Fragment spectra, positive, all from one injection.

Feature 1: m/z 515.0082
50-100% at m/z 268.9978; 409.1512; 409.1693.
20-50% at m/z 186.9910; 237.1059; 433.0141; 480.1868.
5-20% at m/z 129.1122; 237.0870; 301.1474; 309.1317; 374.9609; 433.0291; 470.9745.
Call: Likely salt cluster ion: C12H18O12Na7+. This scan alone may not settle the call. (p = 0.90). Eluted at 0.5 min.

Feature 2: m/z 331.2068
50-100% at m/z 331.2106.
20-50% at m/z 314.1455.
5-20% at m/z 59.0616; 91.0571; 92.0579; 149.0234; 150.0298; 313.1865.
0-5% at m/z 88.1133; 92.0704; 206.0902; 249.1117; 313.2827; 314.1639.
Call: Small ions: 92.0704 C3H10NO2+, 88.1133 C5H14N+, 59.0616 C2H7N2+. No confident formula. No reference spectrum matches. Eluted at 0.5 min.

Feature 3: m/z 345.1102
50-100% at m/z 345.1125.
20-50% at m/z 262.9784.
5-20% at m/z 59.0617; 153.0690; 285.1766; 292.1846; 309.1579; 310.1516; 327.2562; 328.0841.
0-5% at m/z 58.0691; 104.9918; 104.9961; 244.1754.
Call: Losses from the precursor: NH3 to 328.0841. Small ions: 59.0617 C2H7N2+. No confident formula. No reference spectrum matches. Eluted at 0.5 min.

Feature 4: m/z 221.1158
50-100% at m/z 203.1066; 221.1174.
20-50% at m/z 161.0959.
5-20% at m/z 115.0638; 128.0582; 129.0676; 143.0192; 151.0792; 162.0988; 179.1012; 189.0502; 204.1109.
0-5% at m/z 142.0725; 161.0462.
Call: Tentative composition C13H17O3+. (p = 0.56). Eluted at 0.5 min.
Peaks: 221.1174 precursor; 203.1066 C13H15O2+ (loss of H2O); 161.0959 C11H13O+ (loss of C2H4O2)

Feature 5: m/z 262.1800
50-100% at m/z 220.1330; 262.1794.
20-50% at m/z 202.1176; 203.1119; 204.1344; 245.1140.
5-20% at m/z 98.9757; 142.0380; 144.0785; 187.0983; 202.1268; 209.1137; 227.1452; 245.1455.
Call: Likely formula C16H23NO2 ([M+H]+, ion C16H24NO2+). Eluted at 0.5 min.

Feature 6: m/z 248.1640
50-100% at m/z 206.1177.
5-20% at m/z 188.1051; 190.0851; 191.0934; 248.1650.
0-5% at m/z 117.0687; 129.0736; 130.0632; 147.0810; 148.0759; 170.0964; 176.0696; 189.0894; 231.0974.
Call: Likely formula C15H21NO2 ([M+H]+, ion C15H22NO2+). (p = 0.89). Eluted at 0.6 min.
Peaks: 248.1650 precursor; 206.1177 C12H16NO2+ (loss of C3H6); 190.0851 C11H12NO2+ (loss of C4H10)

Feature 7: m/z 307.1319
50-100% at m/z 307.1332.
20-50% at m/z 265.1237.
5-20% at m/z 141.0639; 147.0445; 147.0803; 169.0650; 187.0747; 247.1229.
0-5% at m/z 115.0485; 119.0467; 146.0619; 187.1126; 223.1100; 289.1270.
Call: Tentative composition C20H19O3+. (p = 0.77). Eluted at 0.6 min.
Peaks: 307.1332 precursor; 265.1237 C18H17O2+ (loss of C2H2O); 223.1100 C16H15O+ (loss of C4H4O2); 187.1126 C13H15O+; 187.0747 C12H11O2+; 169.0650 C12H9O+; 147.0803 C10H11O+; 147.0445 C9H7O2+

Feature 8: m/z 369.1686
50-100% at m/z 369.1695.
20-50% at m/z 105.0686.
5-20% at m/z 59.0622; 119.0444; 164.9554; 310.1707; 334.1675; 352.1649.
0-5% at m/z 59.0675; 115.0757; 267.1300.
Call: Tentative composition C22H25O5+. This ion alone may not settle the call. (p = 0.63). Eluted at 0.6 min.
Peaks: 369.1695 precursor; 115.0757 C6H11O2+; 105.0686 C8H9+

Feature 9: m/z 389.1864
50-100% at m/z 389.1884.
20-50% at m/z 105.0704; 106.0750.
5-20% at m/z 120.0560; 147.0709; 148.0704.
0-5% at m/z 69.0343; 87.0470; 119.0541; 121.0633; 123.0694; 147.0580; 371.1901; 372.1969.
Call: Tentative composition C22H27O6+. The selected precursor is its M+2 isotope peak. Eluted at 0.6 min.

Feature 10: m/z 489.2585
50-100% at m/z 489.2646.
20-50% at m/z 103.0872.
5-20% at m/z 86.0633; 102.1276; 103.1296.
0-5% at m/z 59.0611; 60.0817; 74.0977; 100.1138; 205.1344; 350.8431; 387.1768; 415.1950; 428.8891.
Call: Small ions: 103.0872 C4H11N2O+, 102.1276 C6H16N+, 74.0977 C4H12N+, 59.0611 C2H7N2+. No confident formula. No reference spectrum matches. Eluted at 0.6 min.

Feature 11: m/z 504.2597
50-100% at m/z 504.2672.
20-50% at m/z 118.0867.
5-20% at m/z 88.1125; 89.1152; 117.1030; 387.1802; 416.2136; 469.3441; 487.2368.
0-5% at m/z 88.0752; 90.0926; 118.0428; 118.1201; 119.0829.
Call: Losses from the precursor: NH3 to 487.2368. Small ions: 118.0867 C5H12NO2+, 117.1030 C5H13N2O+, 90.0926 C4H12NO+, 88.1125 C5H14N+, 88.0752 C4H10NO+. No confident formula. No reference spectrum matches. Eluted at 0.6 min.

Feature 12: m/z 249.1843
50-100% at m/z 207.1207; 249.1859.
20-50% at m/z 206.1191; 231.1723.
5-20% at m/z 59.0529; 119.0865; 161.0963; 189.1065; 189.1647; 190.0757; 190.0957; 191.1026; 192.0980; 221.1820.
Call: Tentative composition C16H25O2+. Eluted at 0.6 min.

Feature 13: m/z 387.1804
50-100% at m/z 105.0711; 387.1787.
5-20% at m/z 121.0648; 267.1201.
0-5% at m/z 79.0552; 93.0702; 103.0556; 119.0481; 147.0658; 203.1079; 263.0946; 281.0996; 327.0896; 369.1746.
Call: Likely formula C22H26O6 ([M+H]+, ion C22H27O6+). (p = 0.89). Eluted at 0.6 min.
Chance of each structure for C22H26O6 [M+H]+: Cc1ccc(C2OC3COC(c4ccc(C)cc4)OC3C(C(O)CO)O2)cc1 (51%); Cc1ccc(C2OCC(C3OC(c4ccc(C)cc4)OC3C(O)CO)O2)cc1 (5%); Cc1ccc(C2OCC(C(O)C(O)C3COC(c4ccc(C)cc4)O3)O2)cc1 (4%); none of these (40%)
Peaks: 387.1787 precursor; 147.0658 C6H11O4+; 121.0648 C8H9O+; 105.0711 C8H9+; 93.0702 C7H9+

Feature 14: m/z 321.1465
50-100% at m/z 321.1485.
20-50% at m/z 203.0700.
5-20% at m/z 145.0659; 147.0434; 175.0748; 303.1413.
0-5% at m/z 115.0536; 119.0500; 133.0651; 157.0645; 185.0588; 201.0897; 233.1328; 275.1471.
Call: Likely formula C21H20O3 ([M+H]+, ion C21H21O3+). (p = 0.75). Eluted at 0.7 min.
Peaks: 321.1485 precursor; 233.1328 C18H17+ (loss of C3H4O3); 203.0700 C12H11O3+; 201.0897 C13H13O2+; 185.0588 C12H9O2+; 175.0748 C11H11O2+; 157.0645 C11H9O+; 147.0434 C9H7O2+; 145.0659 C10H9O+; 133.0651 C9H9O+; 119.0500 C8H7O+; 115.0536 C9H7+

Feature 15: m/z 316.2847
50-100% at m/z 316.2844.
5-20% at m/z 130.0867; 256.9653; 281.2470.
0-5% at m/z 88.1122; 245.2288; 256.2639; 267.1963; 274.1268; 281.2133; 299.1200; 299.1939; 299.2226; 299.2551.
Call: Tentative composition C18H38NO3+. Eluted at 0.8 min.

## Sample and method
This injection: material: lipid standards; method: QTOF positive mode; run type: standard
Study: Metabolomics Workbench ST000722 - GNPS - Metabolomics of Diapause in Aedes albopictus
